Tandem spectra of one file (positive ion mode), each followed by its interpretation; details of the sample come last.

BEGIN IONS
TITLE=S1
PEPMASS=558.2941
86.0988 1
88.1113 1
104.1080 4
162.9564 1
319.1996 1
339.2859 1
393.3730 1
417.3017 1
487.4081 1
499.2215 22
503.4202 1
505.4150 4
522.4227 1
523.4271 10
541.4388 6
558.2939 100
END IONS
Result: Neutral losses: C3H9N to 499.2215. Fragments with one fitting formula: 104.1080 C5H14NO+. Often a marker: 104.1080 (choline); isomers are possible. Formula: undetermined. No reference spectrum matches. Eluted at 1.3 min.

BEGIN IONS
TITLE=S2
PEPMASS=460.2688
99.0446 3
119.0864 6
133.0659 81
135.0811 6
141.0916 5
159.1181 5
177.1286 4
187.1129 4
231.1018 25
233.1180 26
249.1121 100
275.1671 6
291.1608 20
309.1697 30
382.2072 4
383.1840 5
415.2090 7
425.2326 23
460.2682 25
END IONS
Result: Neutral losses: H2O + NH3 to 425.2326. Main product ions: 309.1697 C17H25O5+, 249.1121 C14H17O4+, 233.1180 C14H17O3+. Likely formula C26H34O6 ([M+NH4]+, ion C26H38NO6+). (p = 0.82). Eluted at 1.3 min.

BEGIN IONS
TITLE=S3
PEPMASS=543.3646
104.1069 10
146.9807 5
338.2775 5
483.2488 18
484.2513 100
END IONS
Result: Tentative composition C28H51N2O8+. Another ion of the same compound would help confirm this. Eluted at 1.4 min.

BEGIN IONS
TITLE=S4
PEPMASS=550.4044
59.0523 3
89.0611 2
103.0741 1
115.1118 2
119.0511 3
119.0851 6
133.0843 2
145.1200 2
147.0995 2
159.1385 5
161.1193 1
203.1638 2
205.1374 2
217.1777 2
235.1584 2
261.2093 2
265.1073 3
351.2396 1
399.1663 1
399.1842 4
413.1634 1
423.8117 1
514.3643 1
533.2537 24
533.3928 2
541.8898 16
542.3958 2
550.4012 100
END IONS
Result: Fragments with one fitting formula: 159.1385 C9H19O2+, 119.0851 C9H11+. Formula: undetermined. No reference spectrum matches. Eluted at 1.1 min.

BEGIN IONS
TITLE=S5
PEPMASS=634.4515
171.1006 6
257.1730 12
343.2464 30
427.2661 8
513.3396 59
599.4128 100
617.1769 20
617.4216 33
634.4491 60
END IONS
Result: Neutral losses: H2O + NH3 to 599.4128. Likely formula C33H60O10 ([M+NH4]+, ion C33H64NO10+). (p = 0.73). Eluted at 1.2 min.
Ranked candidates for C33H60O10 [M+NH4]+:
CC(C)(CO)COC(=O)CCCCCCCC(=O)OCC(C)(C)COC(=O)CCCCCCCC(=O)OCC(C)(C)CO (in silico), p=17%
not listed, p=83%

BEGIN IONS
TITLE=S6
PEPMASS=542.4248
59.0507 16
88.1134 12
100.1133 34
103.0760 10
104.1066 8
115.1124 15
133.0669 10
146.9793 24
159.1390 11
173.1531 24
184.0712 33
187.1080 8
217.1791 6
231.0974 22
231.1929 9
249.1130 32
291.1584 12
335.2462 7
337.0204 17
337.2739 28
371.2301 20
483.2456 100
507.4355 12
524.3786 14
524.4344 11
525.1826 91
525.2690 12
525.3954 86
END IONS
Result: Fragments with one fitting formula: 159.1390 C9H19O2+, 115.1124 C7H15O+, 103.0760 C5H11O2+. Formula: undetermined. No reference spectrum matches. Eluted at 1.1 min.

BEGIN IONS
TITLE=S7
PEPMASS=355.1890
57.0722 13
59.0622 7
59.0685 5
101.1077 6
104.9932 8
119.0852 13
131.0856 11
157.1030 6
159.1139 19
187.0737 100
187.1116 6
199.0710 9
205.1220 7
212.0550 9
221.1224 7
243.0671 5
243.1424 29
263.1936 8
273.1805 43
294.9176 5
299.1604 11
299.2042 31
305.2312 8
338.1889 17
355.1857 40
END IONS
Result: Fragments with one fitting formula: 131.0856 C10H11+, 119.0852 C9H11+, 101.1077 C5H13N2+. Formula: undetermined. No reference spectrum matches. Eluted at 1.5 min.

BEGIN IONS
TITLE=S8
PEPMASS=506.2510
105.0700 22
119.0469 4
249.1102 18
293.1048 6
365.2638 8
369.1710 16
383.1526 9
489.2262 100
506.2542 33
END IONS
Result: Neutral losses: NH3 to 489.2262. Fragments with one fitting formula: 105.0700 C8H9+. Candidate ion formulas, none certain: C22H40N3O8S+, score 0.26. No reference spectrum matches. Eluted at 1.5 min.

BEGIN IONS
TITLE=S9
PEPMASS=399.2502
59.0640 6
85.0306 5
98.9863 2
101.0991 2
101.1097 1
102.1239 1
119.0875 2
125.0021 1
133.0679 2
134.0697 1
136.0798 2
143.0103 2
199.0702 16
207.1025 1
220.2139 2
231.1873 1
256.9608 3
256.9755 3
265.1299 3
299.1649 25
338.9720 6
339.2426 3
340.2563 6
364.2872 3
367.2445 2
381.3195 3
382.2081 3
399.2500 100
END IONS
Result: Tentative composition C18H40O7P+. Eluted at 1.3 min.

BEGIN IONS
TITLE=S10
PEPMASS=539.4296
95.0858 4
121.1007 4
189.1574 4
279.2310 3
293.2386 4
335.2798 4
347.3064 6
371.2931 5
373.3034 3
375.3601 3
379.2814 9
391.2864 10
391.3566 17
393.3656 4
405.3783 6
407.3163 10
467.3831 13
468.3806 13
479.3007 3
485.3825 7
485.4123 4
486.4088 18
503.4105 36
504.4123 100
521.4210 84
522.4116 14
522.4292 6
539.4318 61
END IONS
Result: Neutral losses: H2O to 521.4210, 2 H2O to 503.4105. Tentative composition C32H59O6+. (p = 0.66). Eluted at 1.2 min.
Ranked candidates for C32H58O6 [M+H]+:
13,20-dioxodotriacontanedioic acid, O=C(O)CCCCCCCCCCCC(=O)CCCCCCC(=O)CCCCCCCCCCCC(=O)O, p=12%
not listed, p=88%

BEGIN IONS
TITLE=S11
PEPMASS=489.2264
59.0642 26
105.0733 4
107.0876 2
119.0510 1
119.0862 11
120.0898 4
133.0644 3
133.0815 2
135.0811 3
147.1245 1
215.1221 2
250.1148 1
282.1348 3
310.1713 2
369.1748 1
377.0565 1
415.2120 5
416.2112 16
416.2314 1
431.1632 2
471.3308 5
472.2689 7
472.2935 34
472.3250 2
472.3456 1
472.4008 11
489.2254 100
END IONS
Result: Fragments with one fitting formula: 135.0811 C9H11O+, 119.0862 C9H11+. Formula: undetermined. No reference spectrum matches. Eluted at 1.3 min.

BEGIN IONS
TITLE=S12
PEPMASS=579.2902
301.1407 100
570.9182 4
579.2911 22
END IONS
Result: Tentative composition C32H44NaO8+. This scan alone may not settle the call. (p = 0.87). Eluted at 1.2 min.

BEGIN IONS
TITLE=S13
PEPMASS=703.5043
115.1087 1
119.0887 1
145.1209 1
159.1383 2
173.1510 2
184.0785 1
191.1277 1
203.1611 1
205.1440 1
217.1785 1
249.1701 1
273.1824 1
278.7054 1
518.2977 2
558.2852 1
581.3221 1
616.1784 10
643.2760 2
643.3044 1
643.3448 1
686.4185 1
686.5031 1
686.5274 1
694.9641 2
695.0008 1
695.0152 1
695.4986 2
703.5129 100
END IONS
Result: Fragments with one fitting formula: 159.1383 C9H19O2+. Formula: undetermined. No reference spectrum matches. Eluted at 1.4 min.

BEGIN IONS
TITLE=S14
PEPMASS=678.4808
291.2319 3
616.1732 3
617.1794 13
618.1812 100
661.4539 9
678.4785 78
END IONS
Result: Tentative composition C35H68NO11+. Some main peaks are unassigned, so the spectrum may be mixed. Eluted at 1.3 min.

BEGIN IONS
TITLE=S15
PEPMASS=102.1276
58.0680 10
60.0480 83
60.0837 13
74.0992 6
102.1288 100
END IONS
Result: Tentative composition C6H16N+. Eluted at 1.3 min.

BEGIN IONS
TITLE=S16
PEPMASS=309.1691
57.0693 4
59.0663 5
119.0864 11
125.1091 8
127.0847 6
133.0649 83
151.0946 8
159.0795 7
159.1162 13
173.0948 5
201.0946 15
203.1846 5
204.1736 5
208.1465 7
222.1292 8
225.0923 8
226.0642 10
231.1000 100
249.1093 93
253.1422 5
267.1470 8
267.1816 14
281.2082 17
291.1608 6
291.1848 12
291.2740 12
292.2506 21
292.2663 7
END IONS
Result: Fragments with one fitting formula: 159.1162 C12H15+, 119.0864 C9H11+. Formula: undetermined. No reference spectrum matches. Eluted at 1.2 min.

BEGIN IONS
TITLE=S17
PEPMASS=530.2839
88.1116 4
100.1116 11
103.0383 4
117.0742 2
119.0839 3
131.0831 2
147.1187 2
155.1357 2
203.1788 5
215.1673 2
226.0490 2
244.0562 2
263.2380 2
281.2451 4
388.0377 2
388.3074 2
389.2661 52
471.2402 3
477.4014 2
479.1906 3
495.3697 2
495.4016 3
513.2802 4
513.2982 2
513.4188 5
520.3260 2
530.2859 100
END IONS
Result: Neutral losses: C2H8NO4P to 389.2661. Tentative composition C26H45NO8P+. This scan alone may not settle the call. Eluted at 1.3 min.

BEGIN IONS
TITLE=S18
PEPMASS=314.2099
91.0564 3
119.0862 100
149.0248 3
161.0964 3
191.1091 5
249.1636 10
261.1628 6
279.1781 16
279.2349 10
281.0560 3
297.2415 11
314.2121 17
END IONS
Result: Fragments with one fitting formula: 119.0862 C9H11+. Candidate ion formulas, none certain: C20H28NO2+, score 0.54. Top candidate: [M+H]+ of C20H27NO2. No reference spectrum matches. Eluted at 1.3 min.

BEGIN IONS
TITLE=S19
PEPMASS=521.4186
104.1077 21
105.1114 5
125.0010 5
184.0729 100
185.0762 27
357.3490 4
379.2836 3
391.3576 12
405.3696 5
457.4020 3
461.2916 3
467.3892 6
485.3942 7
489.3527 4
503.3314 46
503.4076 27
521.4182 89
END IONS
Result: Neutral losses: H2O to 503.4076. Fragments with one fitting formula: 104.1077 C5H14NO+. Often a marker: 104.1077 (choline); isomers are possible. Formula: undetermined. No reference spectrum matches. Eluted at 1.5 min.

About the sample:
Sample origin: Homo sapiens
Method: positive mode
Clinical group: control (non-SIDS death)
Material: postmortem serum
Study: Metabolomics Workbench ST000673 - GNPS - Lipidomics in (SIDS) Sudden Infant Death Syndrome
Keywords: Metabolomics Workbench, ST000673, MS analysis
Repository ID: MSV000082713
